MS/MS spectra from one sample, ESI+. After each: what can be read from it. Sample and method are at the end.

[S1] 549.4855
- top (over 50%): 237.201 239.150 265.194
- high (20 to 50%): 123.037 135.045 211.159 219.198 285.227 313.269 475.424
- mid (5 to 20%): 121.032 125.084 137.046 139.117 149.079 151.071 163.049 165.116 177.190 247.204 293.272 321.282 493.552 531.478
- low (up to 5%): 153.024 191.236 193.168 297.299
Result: Ion formula C35H65O4+; adduct and structure open. A better scan would help confirm this. RT = 27.6 min

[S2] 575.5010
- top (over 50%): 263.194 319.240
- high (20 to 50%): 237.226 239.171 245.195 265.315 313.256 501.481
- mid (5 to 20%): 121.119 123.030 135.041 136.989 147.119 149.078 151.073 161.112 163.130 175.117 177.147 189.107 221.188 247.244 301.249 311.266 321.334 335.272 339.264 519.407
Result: Ion formula C37H67O4+; adduct and structure open. A better scan would help confirm this. Much of the strong signal is not assigned to this ion. RT = 27.6 min

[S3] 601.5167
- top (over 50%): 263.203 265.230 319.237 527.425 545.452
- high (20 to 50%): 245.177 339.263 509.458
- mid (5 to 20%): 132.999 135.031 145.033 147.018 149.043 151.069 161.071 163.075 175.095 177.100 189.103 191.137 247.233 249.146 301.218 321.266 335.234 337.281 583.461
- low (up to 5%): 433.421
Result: Tentative composition C39H69O4+. A better scan would help confirm this. Much of the strong signal is not assigned to this ion. RT = 27.6 min

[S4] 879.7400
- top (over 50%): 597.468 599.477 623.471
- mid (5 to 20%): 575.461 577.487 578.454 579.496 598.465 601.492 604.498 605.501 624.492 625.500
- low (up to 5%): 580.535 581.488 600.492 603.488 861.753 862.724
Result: Ion formula C55H100NaO6+; adduct and structure open. A better scan would help confirm this. Much of the strong signal is not assigned to this ion. RT = 27.7 min

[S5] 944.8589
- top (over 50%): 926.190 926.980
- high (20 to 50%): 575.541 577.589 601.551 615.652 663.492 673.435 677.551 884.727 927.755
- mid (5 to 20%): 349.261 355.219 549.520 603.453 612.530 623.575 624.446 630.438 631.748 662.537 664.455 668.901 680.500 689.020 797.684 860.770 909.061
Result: Tentative composition C60H114NO6+. RT = 27.7 min

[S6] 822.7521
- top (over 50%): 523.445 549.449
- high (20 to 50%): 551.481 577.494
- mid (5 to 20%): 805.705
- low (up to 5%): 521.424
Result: Tentative composition C51H100NO6+. Much of the strong signal is not assigned to this ion. RT = 27.7 min

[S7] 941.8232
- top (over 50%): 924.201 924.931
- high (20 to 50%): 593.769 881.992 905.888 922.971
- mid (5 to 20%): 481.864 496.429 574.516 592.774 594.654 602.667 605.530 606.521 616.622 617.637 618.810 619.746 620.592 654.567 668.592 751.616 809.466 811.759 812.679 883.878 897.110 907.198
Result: Tentative composition C59H109N2O6+. This ion alone may not settle the call. RT = 27.7 min

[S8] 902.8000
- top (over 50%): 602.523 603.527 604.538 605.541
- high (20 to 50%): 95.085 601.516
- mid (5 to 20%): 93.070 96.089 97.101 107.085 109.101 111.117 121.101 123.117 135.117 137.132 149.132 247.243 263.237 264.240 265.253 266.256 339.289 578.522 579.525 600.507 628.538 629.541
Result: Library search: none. Formula: undetermined. Low-mass fragments fit 149.132 C11H17+, 137.132 C10H17+, 135.117 C10H15+, 123.117 C9H15+, 121.101 C9H13+, 111.117 C8H15+, 109.101 C8H13+, 107.085 C8H11+, 97.101 C7H13+, 95.085 C7H11+, 93.070 C7H9+. RT = 27.7 min

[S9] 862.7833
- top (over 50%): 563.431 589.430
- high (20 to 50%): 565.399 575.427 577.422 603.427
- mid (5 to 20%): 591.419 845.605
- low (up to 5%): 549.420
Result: Tentative composition C54H104NO6+. A better scan would help confirm this. Much of the strong signal is not assigned to this ion. RT = 27.8 min

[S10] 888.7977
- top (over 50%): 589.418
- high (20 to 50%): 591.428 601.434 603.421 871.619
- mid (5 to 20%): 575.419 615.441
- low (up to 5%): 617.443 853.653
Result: Tentative composition C56H106NO6+. Much of the strong signal is not assigned to this ion. RT = 27.8 min

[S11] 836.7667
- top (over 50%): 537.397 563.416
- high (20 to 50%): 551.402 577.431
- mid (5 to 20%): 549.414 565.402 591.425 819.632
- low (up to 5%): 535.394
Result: Ion formula C52H102NO6+; adduct and structure open. A better scan would help confirm this. Much of the strong signal is not assigned to this ion. RT = 27.8 min

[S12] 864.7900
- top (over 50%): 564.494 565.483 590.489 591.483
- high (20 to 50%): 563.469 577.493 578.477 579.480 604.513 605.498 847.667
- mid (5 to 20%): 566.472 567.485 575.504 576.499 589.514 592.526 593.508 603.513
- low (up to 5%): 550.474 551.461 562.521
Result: Tentative composition C54H104NO6+. The selected precursor is its M+2 isotope peak. RT = 27.8 min

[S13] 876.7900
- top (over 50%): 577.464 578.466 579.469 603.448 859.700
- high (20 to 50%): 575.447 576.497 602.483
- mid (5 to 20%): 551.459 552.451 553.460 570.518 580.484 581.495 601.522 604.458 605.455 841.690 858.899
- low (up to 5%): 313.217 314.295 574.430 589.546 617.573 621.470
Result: Ion formula C55H104NO6+; adduct and structure open. The selected precursor is its M+2 isotope peak. RT = 27.9 min

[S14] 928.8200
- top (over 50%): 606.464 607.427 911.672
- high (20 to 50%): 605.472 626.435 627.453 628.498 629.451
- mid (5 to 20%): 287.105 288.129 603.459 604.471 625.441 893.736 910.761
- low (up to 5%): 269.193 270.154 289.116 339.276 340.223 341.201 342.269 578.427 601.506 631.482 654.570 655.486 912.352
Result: Ion formula C59H108NO6+; adduct and structure open. The selected precursor is its M+2 isotope peak. RT = 28.0 min

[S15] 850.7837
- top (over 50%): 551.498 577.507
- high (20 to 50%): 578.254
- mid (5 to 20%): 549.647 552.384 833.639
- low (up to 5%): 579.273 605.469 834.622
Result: Tentative composition C53H104NO6+. Much of the strong signal is not assigned to this ion. RT = 28.0 min

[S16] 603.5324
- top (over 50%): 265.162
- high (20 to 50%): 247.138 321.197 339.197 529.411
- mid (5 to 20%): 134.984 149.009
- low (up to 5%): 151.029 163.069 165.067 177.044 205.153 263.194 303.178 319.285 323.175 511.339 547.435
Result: Tentative composition C39H71O4+. A better scan would help confirm this. Much of the strong signal is not assigned to this ion. RT = 28.1 min

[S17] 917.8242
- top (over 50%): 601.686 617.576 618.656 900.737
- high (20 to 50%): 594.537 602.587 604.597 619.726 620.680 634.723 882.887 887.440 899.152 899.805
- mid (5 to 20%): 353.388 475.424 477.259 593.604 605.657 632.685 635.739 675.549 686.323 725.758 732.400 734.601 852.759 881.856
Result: Tentative composition C57H109N2O6+. A better scan would help confirm this. RT = 28.1 min

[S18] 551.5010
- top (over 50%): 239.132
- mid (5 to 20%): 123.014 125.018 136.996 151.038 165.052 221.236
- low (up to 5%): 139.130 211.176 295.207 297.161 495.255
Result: Ion formula C35H67O4+; adduct and structure open. A better scan would help confirm this. RT = 28.1 min

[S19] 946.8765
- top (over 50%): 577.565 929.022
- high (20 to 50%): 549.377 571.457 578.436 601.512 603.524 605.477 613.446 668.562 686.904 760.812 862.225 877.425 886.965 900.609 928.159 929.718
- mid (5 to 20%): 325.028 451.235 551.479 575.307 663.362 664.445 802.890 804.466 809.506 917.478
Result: Tentative composition C60H116NO6+. Much of the strong signal is not assigned to this ion. RT = 28.1 min

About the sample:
Acquired on: LTQ Velos ETD
Run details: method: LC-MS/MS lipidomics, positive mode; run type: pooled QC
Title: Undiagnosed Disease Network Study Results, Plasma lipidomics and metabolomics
